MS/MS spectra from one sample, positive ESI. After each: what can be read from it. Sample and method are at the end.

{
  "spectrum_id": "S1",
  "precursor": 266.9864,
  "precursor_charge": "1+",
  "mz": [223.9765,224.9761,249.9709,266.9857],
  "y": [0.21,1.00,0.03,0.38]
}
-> Likely inorganic or metal-containing ion. It comes off at 75.5 min.

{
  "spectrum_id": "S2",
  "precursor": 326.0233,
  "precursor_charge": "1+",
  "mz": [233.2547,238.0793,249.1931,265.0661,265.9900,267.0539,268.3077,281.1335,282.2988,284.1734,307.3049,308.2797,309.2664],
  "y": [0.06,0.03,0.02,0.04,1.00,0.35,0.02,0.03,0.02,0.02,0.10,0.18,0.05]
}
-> Likely inorganic or metal-containing ion. A better scan would help confirm this. It comes off at 76.0 min.

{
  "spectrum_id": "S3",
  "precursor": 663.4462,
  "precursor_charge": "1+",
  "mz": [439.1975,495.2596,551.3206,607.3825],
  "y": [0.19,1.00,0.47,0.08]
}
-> Candidate ion formulas, none certain: C38H63O9+ (95% of fragment height). If right, neutral C38H62O9, [M+H]+. If C38H63O9+: fragment formulas: 607.3825 C34H55O9+, 551.3206 C30H47O9+, 495.2596 C26H39O9+, 439.1975 C22H31O9+. It comes off at 75.8 min.

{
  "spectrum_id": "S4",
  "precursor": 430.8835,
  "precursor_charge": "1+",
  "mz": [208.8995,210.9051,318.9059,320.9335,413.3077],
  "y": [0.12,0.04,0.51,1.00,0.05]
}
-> Likely inorganic or metal-containing ion. It comes off at 75.9 min.

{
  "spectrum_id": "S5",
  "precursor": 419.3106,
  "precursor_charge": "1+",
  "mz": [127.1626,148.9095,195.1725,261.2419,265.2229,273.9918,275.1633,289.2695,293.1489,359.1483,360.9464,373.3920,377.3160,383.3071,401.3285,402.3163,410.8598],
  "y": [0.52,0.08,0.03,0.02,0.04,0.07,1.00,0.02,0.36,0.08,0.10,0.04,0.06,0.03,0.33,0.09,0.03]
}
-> Best ion formula, uncertain: C18H35N12+. A better scan would help confirm this. Much of the strong signal is not assigned to this ion. It comes off at 75.4 min.

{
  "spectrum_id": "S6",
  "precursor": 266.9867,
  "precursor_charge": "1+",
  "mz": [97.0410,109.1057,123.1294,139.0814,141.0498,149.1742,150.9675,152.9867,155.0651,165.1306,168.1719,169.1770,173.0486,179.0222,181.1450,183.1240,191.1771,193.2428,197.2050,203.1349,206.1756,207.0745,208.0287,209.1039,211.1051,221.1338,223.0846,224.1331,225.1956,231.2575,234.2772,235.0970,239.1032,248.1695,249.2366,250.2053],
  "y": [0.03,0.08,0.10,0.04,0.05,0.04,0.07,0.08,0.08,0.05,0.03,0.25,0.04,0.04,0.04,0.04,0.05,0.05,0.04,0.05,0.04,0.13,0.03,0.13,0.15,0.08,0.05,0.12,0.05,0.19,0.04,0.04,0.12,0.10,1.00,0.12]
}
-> Likely inorganic or metal-containing ion. A better scan would help confirm this. It comes off at 76.7 min.

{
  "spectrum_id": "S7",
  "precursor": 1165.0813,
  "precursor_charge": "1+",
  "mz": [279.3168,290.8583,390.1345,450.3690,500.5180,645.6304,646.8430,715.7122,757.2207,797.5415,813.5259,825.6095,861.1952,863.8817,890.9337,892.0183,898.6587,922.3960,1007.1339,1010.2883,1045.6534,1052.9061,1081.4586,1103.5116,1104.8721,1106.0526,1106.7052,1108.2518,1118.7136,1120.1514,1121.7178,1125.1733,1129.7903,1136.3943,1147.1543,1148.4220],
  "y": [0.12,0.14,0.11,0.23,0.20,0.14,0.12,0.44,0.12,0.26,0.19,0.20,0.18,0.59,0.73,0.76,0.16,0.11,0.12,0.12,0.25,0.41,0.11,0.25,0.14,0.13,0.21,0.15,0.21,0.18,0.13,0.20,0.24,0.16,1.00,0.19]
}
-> Best ion formula, uncertain: C76H142NO6+. It comes off at 75.0 min.

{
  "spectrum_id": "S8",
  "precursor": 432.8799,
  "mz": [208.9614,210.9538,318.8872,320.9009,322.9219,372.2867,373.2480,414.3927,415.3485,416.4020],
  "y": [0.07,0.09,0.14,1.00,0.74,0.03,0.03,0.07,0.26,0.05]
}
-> Likely inorganic or metal-containing ion. It comes off at 76.1 min.

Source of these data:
Sample origin: Homo sapiens
MS platform: LTQ Orbitrap Velos
Run details: method: lipidomics LC-MS/MS, positive mode, C18 column, LTQ Orbitrap Velos; extract: MPLEx chloroform/methanol, organic phase (lipids); time: 24 h; treatment: mock infection; material: cultured lung cells, lipid extract; strain: Calu-3
Data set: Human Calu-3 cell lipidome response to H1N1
Tags: omics, lipidomics, H7N9
Repository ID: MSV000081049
